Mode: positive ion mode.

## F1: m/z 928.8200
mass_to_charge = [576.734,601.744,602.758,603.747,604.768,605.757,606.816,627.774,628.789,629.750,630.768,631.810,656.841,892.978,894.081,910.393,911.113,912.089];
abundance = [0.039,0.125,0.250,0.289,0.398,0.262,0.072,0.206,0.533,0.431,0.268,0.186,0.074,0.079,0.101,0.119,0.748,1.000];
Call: Best ion formula, uncertain: C59H108NO6+. The selected precursor is its M+2 isotope peak. Observed at 71.0 min.

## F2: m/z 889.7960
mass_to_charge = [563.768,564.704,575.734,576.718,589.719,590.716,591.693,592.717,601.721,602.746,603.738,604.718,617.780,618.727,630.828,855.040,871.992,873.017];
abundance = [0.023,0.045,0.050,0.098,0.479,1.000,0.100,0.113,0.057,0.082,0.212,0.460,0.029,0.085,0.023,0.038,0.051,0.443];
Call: Best ion formula, uncertain: C55H105N2O6+. Another ion of the same compound would help confirm this. Observed at 71.0 min.

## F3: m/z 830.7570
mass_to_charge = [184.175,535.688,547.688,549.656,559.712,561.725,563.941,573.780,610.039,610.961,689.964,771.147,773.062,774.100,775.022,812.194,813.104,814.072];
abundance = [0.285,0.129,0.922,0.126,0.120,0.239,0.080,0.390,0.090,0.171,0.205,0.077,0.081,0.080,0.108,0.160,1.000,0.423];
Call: Best ion formula, uncertain: C53H100NO5+. This scan alone may not settle the call. Observed at 71.1 min.

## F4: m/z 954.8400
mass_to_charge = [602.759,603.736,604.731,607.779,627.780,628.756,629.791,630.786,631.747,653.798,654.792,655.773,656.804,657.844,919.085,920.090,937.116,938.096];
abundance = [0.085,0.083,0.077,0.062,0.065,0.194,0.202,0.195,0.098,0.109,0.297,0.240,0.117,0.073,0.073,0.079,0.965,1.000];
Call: Best ion formula, uncertain: C61H110NO6+. The selected precursor is its M+2 isotope peak. Observed at 71.2 min.

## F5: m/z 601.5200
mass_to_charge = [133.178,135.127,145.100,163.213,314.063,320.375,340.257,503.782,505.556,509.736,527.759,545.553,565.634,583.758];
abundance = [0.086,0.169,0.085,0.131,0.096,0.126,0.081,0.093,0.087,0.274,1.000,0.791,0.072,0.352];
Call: Likely inorganic or metal-containing ion. Observed at 71.2 min.

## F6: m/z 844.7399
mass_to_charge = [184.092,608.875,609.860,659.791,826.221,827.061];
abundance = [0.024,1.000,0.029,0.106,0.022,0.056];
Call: Best ion formula, uncertain: C53H98NO6+. This scan alone may not settle the call. Some main peaks are unassigned, so the spectrum may be mixed. Observed at 71.2 min.

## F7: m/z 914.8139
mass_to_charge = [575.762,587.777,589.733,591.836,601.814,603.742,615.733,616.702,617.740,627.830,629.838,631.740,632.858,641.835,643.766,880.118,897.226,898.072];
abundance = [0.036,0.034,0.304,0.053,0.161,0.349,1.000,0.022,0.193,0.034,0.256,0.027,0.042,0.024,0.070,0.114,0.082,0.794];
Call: Best ion formula, uncertain: C58H108NO6+. Observed at 71.3 min.

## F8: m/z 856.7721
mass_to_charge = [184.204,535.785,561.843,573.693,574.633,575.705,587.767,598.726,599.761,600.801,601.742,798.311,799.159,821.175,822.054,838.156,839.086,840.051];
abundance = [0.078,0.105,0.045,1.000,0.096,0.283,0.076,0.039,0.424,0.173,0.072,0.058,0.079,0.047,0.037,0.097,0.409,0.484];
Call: Best ion formula, uncertain: C55H102NO5+. This scan alone may not settle the call. Observed at 71.3 min.

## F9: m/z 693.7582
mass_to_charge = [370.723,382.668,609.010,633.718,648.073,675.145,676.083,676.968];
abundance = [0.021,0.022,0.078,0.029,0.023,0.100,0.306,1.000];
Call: Likely inorganic or metal-containing ion. Observed at 71.3 min.

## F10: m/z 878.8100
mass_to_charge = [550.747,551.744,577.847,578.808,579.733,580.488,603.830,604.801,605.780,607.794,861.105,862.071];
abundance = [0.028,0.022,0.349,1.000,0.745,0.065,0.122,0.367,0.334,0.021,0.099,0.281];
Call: Best ion formula, uncertain: C55H106NO6+. The selected precursor is its M+2 isotope peak. Observed at 71.3 min.

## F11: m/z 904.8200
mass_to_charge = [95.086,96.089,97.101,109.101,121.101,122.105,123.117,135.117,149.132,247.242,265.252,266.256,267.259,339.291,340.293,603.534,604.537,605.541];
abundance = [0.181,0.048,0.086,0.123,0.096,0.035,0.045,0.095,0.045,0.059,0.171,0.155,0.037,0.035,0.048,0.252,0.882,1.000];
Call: Low-mass fragments fit 135.117 C10H15+, 121.101 C9H13+, 109.101 C8H13+, 97.101 C7H13+, 95.086 C7H11+. Observed at 71.4 min.

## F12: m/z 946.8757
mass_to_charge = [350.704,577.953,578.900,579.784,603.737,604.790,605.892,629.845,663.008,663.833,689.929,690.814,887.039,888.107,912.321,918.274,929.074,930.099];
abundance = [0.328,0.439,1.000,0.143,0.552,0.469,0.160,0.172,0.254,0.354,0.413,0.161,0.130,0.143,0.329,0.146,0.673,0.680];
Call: Best ion formula, uncertain: C60H116NO6+. Observed at 71.5 min.

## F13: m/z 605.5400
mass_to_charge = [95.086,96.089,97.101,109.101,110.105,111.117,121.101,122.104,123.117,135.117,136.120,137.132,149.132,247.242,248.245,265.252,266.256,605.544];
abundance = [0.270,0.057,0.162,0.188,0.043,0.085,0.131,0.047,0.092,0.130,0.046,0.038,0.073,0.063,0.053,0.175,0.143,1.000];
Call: Best ion formula, uncertain: C39H71O4+. Observed at 71.5 min.

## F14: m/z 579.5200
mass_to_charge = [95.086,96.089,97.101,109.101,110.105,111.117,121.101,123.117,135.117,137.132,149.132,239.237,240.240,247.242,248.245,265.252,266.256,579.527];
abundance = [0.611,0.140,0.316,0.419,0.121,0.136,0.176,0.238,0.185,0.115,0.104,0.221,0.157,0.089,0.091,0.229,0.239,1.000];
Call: Low-mass fragments fit 149.132 C11H17+, 137.132 C10H17+, 135.117 C10H15+, 123.117 C9H15+, 121.101 C9H13+, 111.117 C8H15+, 109.101 C8H13+, 97.101 C7H13+, 95.086 C7H11+. Observed at 71.5 min.

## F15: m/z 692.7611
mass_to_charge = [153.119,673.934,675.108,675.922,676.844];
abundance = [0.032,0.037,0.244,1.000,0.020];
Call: Likely inorganic or metal-containing ion. This scan alone may not settle the call. Observed at 71.6 min.

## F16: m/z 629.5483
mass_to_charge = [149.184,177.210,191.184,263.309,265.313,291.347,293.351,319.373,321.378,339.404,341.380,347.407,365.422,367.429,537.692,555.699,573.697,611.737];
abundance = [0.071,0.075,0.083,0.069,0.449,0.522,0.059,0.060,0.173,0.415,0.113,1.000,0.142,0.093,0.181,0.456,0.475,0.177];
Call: Ion formula C41H73O4+; adduct and structure open. This scan alone may not settle the call. Observed at 71.6 min.

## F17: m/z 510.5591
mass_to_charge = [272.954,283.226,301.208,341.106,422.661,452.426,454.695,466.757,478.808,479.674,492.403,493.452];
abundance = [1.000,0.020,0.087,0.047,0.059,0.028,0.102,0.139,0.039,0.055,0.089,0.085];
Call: Likely inorganic or metal-containing ion. Observed at 71.7 min.

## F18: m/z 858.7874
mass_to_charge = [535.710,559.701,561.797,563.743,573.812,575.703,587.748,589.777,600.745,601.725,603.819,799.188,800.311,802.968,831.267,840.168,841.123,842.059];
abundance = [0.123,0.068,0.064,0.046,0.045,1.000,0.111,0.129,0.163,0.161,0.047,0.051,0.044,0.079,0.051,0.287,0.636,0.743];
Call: Best ion formula, uncertain: C55H104NO5+. This scan alone may not settle the call. Observed at 71.7 min.

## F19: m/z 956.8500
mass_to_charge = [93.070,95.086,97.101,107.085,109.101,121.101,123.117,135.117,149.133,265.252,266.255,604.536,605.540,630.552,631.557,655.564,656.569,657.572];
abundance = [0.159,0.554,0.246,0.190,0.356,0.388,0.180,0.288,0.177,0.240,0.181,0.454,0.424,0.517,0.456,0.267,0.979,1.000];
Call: Best ion formula, uncertain: C61H112NO6+. The selected precursor is its M+2 isotope peak. Observed at 71.7 min.

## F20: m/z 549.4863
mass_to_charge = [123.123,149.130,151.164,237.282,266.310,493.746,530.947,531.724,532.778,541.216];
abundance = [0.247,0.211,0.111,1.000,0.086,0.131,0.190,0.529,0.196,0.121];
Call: Best ion formula, uncertain: C35H65O4+. Observed at 71.7 min.

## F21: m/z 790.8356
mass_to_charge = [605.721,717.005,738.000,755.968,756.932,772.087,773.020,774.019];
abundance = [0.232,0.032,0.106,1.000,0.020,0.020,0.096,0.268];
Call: Best ion formula, uncertain: C53H108NO2+. This scan alone may not settle the call. Some main peaks are unassigned, so the spectrum may be mixed. Observed at 71.7 min.

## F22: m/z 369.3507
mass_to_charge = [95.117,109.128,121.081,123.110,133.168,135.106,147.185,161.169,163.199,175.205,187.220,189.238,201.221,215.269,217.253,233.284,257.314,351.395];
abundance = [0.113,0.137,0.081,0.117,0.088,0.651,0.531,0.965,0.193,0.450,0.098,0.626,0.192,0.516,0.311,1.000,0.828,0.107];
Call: Ion formula C27H45+; adduct and structure open. This scan alone may not settle the call. Some main peaks are unassigned, so the spectrum may be mixed. Observed at 71.8 min.

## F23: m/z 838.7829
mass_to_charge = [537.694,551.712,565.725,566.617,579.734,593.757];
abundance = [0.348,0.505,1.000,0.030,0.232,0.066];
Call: Ion formula C52H104NO6+; adduct and structure open. This scan alone may not settle the call. Observed at 71.8 min.

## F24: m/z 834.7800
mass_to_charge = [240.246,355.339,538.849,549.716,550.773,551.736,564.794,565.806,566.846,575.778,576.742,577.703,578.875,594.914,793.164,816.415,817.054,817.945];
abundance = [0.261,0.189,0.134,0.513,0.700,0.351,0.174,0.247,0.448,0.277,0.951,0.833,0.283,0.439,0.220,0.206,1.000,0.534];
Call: Best ion formula, uncertain: C53H102NO5+. The selected precursor is its M+2 isotope peak. Observed at 71.8 min.

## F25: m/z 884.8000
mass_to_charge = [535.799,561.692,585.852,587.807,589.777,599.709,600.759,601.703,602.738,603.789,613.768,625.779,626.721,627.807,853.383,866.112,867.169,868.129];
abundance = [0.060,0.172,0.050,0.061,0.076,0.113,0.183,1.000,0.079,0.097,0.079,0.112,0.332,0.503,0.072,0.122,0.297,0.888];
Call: Best ion formula, uncertain: C57H106NO5+. This scan alone may not settle the call. Observed at 71.8 min.

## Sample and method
Organism or sample type: Homo sapiens
MS platform: LTQ Orbitrap Velos
Preparation in this study: MPLEx chloroform/methanol extraction of cell monolayers; lipid (organic) phase analysed by LC-MS/MS on an LTQ Orbitrap Velos, positive mode, HSS T3 column.
Treatment: mock infection
Time: 0 h
Method: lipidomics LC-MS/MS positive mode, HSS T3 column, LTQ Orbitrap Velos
Material: primary human airway epithelial cells
Dataset: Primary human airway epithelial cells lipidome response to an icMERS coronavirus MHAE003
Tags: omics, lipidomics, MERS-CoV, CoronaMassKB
